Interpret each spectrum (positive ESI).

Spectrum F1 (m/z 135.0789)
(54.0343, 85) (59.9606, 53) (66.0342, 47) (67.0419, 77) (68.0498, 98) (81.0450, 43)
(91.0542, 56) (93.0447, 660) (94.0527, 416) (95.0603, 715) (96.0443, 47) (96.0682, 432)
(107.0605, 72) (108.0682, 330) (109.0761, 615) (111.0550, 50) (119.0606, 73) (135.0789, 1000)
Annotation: Mass differences fit HCN to 108.0682. Low-mass fragments fit 119.0606 C7H7N2+, 107.0605 C6H7N2+, 95.0603 C5H7N2+, 93.0447 C5H5N2+, 91.0542 C7H7+, 81.0450 C4H5N2+, 68.0498 C4H6N+, 66.0342 C4H4N+. Retention 11.0 min.

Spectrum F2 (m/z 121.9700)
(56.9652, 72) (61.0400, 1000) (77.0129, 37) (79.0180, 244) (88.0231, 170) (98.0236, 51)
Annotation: No confident match or formula. Retention 12.3 min.

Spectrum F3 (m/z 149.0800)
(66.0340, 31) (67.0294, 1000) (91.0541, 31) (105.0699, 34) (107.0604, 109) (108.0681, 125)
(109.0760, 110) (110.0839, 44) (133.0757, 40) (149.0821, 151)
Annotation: Ion C7H9N4+, likely [M+H]+ of C7H8N4; structure open. Retention 9.7 min.
Peaks:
- m/z 67.0294 C3H3N2+ (C4H6N2 lost)
- m/z 107.0604 C6H7N2+ (CH2N2 lost)
- m/z 108.0681 C6H8N2+•
- m/z 109.0760 C6H9N2+ (CN2 lost)
- m/z 149.0821 C7H9N4+ (precursor)

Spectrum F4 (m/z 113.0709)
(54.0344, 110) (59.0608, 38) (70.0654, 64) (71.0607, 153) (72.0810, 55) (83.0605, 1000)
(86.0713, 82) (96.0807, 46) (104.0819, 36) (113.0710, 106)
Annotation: Ion C5H9N2O+, likely [M+H]+ of C5H8N2O; structure open. Retention 10.0 min.
Peaks:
- m/z 54.0344 C3H4N+ (C2H5NO lost)
- m/z 70.0654 C4H8N+ (HNCO lost)
- m/z 71.0607 C3H7N2+ (C2H2O lost)
- m/z 83.0605 C4H7N2+ (CH2O lost)
- m/z 113.0710 C5H9N2O+ (precursor)

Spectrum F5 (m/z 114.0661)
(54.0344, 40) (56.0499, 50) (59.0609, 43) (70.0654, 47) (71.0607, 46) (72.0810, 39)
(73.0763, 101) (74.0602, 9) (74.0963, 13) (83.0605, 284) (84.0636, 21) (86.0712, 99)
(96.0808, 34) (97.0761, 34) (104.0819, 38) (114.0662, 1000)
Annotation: Ion C4H8N3O+, likely [M+H]+ of C4H7N3O; structure open. Retention 11.1 min.

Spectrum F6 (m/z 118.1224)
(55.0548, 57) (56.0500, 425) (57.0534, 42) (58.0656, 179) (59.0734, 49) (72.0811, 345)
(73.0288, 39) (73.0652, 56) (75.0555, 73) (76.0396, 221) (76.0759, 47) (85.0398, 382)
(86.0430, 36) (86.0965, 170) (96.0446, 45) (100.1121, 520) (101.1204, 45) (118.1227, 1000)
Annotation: Ion formula probably C6H16NO+. Retention 11.7 min.
Peaks:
- m/z 55.0548 C4H7+ (C2H9NO lost)
- m/z 56.0500 C3H6N+ (C3H10O lost)
- m/z 58.0656 C3H8N+ (C3H8O lost)
- m/z 72.0811 C4H10N+ (C2H6O lost)
- m/z 73.0652 C4H9O+ (C2H7N lost)
- m/z 76.0759 C3H10NO+ (C3H6 lost)
- m/z 86.0965 C5H12N+ (CH4O lost)
- m/z 100.1121 C6H14N+ (H2O lost)
- m/z 118.1227 C6H16NO+ (precursor)
Ranked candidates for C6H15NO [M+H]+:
- hexyl(oxido)azanium, CCCCCC[NH2+][O-]: 0.06
- N-propylpropan-1-amine oxide, CCC[NH+]([O-])CCC: 0.05
- other: 0.89

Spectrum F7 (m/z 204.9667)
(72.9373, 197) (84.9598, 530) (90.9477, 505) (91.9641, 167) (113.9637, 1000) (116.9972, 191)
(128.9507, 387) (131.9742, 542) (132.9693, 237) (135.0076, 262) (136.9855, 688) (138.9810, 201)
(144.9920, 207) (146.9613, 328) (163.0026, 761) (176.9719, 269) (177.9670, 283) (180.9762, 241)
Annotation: Reads as inorganic or metal-containing ion. Retention 12.2 min.

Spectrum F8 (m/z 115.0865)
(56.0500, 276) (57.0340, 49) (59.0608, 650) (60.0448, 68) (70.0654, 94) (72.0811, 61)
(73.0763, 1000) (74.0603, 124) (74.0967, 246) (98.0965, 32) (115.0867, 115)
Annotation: Ion C5H11N2O+, likely [M+H]+ of C5H10N2O; structure open. Retention 11.7 min.
Peaks:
- m/z 56.0500 C3H6N+ (C2H5NO lost)
- m/z 57.0340 C3H5O+ (C2H6N2 lost)
- m/z 59.0608 C2H7N2+ (C3H4O lost)
- m/z 60.0448 C2H6NO+ (C3H5N lost)
- m/z 70.0654 C4H8N+ (CH3NO lost)
- m/z 72.0811 C4H10N+ (HNCO lost)
- m/z 73.0763 C3H9N2+ (C2H2O lost)
- m/z 74.0603 C3H8NO+ (C2H3N lost)
- m/z 115.0867 C5H11N2O+ (precursor)
Ranked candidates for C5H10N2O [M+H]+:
- N-(1-aminopropylidene)acetamide, CCC(N)=NC(C)=O: 0.08
- N-ethanimidoyl-N-methylacetamide, CC(=N)N(C)C(C)=O: 0.05
- other: 0.87

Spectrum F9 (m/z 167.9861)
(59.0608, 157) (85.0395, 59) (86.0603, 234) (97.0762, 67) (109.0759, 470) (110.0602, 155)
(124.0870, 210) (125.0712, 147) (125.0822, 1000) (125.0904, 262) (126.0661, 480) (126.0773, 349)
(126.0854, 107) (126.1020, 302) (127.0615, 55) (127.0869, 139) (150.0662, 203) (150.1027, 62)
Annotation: Unknown. Retention 9.1 min.

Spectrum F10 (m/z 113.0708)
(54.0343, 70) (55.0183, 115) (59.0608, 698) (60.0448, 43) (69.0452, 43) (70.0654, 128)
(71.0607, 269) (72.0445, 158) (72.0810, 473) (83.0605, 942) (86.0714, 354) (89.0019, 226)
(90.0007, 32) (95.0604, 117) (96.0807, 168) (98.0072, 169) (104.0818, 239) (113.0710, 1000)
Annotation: Ion C5H9N2O+, likely [M+H]+ of C5H8N2O; structure open. Retention 9.5 min.
Peaks:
- m/z 54.0343 C3H4N+ (C2H5NO lost)
- m/z 55.0183 C3H3O+ (C2H6N2 lost)
- m/z 59.0608 C2H7N2+ (C3H2O lost)
- m/z 60.0448 C2H6NO+ (C3H3N lost)
- m/z 69.0452 C3H5N2+ (C2H4O lost)
- m/z 70.0654 C4H8N+ (HNCO lost)
- m/z 71.0607 C3H7N2+ (C2H2O lost)
- m/z 72.0445 C3H6NO+ (C2H3N lost)
- m/z 83.0605 C4H7N2+ (CH2O lost)
- m/z 95.0604 C5H7N2+ (H2O lost)
- m/z 113.0710 C5H9N2O+ (precursor)

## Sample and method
Source: Homo sapiens
Acquired on: Q Exactive
Study design: Urine metabolomics of children and adolescents comparing healthy participants with those with type 1 diabetes. Untargeted LC-MS/MS profiling of urine samples, with solvent blanks, washes and standard mixes as controls.
Preparation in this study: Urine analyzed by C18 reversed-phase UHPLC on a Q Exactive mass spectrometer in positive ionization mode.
Sample metadata: material: urine; method: C18 RP-UHPLC positive mode, Q Exactive; clinical group: healthy
Study: SEED Grants - - Urine
Accession: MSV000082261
